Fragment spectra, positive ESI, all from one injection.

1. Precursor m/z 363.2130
275.197 10 C16H28NaO2+ (loss of C3H4O3)
301.213 4 C18H30NaO2+ (loss of CH2O3)
303.156 1
303.193 2
305.207 2 C17H30NaO3+ (loss of C2H2O2)
317.209 2
327.194 1
345.203 8 C19H30NaO4+ (loss of H2O)
345.240 1
363.213 100 C19H32NaO5+ precursor
Annotation?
Best ion formula, uncertain: C19H32NaO5+. Observed at 485 s.

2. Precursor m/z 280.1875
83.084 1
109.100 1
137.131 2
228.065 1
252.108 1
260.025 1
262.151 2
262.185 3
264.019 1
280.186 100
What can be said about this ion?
The ion is C14H27NNaO3+. Another ion of the same compound would help confirm this. Observed at 478 s.

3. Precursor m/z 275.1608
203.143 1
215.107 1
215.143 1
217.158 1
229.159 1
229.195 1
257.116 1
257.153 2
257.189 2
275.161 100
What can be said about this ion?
The ion is C15H24NaO3+. Another ion of the same compound would help confirm this. Observed at 476 s.

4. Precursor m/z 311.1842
95.085 18 C7H11+
209.080 15 C11H13O4+
209.116 57 C12H17O3+
237.111 100 C13H17O4+ (loss of C4H10O)
275.200 20
279.100 29
279.169 23
283.171 19
293.211 29
311.188 32
Identity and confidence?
Best ion formula, uncertain: C17H27O5+. Observed at 485 s.
Structure candidates for C17H26O5 [M+H]+, most likely first: Botrydial, CC(=O)OC1CC(C)C(C=O)C2(O)C1C(C)(C)CC2(C)C=O 0.25 | CC(=O)CCC1(C)C(=O)CCC(CC(=O)OC(C)(C)C)C1=O 0.04 | other 0.71

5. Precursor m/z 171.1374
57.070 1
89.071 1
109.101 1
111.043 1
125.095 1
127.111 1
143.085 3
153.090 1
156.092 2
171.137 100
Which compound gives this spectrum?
Best ion formula, uncertain: C10H19O2+. Possibly formed in the source. Observed at 473 s.

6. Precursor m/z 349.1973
207.099 1
275.160 1 C15H24NaO3+ (loss of C3H6O2)
285.184 1
289.176 2 C16H26NaO3+ (loss of C2H4O2)
291.156 1 C15H24NaO4+ (loss of C3H6O)
303.193 1
305.206 1
331.187 3 C18H28NaO4+ (loss of H2O)
331.225 1
349.197 100 C18H30NaO5+ precursor
What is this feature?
Best ion formula, uncertain: C18H30NaO5+. Observed at 469 s.

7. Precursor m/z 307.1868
123.080 1 C8H11O+
135.080 1 C9H11O+
137.096 1 C9H13O+
185.135 2
247.167 2 C16H23O2+ (loss of H5NaO2)
261.184 2
271.167 2
289.179 4
289.214 4
307.187 100 C16H28NaO4+ precursor
Identity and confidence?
C16H28NaO4+; most likely C16H28O4 as [M+Na]+. No structure assigned. A better scan would help confirm this. Observed at 483 s.

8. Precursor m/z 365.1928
223.094 5 C10H16NaO4+
237.109 4 C11H18NaO4+
251.124 4 C12H20NaO4+
265.140 5 C13H22NaO4+
305.172 6 C18H25O4+ (loss of H5NaO2)
319.189 5
333.167 4
347.184 3
347.219 5
365.193 100 C18H30NaO6+ precursor
Annotation?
C18H30NaO6+; most likely C18H30O6 as [M+Na]+. No structure assigned. Observed at 475 s.

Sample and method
Source given for the study: environmental samples
Acquired on: LTQ Orbitrap Elite
This injection: material: sea spray aerosol on filter
Project: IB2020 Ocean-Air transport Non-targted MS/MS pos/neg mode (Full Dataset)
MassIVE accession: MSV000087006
